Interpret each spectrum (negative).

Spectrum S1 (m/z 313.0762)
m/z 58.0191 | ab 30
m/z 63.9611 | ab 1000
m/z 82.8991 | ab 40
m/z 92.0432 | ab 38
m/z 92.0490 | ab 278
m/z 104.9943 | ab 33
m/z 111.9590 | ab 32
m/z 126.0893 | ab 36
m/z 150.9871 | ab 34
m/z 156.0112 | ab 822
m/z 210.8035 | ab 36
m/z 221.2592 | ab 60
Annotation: C15H14N4O2S, seen as [M-H]-; assigned to sulfaphenazole, Nc1ccc(S(=O)(=O)Nc2ccnn2-c2ccccc2)cc1.

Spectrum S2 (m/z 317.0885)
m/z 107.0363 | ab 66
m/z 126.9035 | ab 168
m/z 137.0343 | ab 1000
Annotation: Ion formula C14H13N4O5-; adduct and structure open.

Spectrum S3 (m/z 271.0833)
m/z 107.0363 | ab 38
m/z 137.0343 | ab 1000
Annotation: Ion formula C13H11N4O3-; adduct and structure open.

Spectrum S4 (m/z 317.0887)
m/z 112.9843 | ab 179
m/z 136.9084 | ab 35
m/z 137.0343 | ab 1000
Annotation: Ion formula probably C14H13N4O5-.

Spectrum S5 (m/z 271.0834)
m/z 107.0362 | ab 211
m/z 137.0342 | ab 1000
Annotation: Ion formula C13H11N4O3-; adduct and structure open.

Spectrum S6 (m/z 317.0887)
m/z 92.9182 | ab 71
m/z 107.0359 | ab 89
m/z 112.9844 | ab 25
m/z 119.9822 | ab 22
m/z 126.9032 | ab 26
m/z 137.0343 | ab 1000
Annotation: Ion formula C14H13N4O5-; adduct and structure open.

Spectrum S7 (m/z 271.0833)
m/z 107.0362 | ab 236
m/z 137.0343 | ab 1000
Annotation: Ion formula C13H11N4O3-; adduct and structure open.

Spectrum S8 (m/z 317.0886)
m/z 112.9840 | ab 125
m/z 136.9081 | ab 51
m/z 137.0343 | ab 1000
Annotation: Ion formula probably C14H13N4O5-.

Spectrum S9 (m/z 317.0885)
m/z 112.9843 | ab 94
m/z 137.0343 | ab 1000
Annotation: Ion formula probably C14H13N4O5-.

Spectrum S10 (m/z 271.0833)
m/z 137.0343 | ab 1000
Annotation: Ion formula C13H11N4O3-; adduct and structure open.

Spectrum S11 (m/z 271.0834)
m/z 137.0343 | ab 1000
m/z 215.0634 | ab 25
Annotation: Ion formula probably C13H11N4O3-.

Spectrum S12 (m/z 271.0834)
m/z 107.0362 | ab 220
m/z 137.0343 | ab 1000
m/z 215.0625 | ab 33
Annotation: Ion formula probably C13H11N4O3-.

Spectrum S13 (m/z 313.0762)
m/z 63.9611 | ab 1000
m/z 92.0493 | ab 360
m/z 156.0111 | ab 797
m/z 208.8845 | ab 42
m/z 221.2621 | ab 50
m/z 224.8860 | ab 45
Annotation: C15H14N4O2S, seen as [M-H]-; assigned to sulfaphenazole, Nc1ccc(S(=O)(=O)Nc2ccnn2-c2ccccc2)cc1.

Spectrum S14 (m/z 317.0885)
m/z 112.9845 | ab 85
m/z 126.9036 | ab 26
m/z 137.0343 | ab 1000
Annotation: Ion formula probably C14H13N4O5-.

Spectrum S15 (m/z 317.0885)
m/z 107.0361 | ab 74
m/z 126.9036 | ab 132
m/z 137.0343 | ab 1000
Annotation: Ion formula C14H13N4O5-; adduct and structure open.

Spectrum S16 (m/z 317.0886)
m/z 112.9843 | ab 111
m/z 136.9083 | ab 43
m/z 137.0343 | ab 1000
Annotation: Ion formula probably C14H13N4O5-.

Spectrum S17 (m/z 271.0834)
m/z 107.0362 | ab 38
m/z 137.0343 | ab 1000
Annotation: Ion formula C13H11N4O3-; adduct and structure open.

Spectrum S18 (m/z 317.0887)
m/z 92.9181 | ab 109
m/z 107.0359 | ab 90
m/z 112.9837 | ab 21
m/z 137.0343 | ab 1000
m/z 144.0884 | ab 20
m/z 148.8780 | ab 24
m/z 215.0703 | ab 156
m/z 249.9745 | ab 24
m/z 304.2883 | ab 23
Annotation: Ion formula C14H13N4O5-; adduct and structure open.

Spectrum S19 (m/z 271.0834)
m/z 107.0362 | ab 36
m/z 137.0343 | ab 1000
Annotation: Ion formula C13H11N4O3-; adduct and structure open.

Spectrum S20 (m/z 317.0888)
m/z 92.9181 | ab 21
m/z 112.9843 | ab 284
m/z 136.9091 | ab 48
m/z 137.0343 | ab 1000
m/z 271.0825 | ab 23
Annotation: Ion formula probably C14H13N4O5-.

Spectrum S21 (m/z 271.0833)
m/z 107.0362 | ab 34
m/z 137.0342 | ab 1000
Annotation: Ion formula C13H11N4O3-; adduct and structure open.

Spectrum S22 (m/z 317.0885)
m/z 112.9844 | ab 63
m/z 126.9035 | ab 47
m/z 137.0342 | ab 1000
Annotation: Ion formula probably C14H13N4O5-.

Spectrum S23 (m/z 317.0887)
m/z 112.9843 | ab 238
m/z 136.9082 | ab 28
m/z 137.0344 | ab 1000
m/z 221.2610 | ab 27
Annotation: Ion formula probably C14H13N4O5-.

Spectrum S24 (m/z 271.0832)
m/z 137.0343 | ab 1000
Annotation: Ion formula C13H11N4O3-; adduct and structure open.

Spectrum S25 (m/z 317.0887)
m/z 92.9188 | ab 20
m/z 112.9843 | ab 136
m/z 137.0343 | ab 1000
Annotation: Ion formula probably C14H13N4O5-.
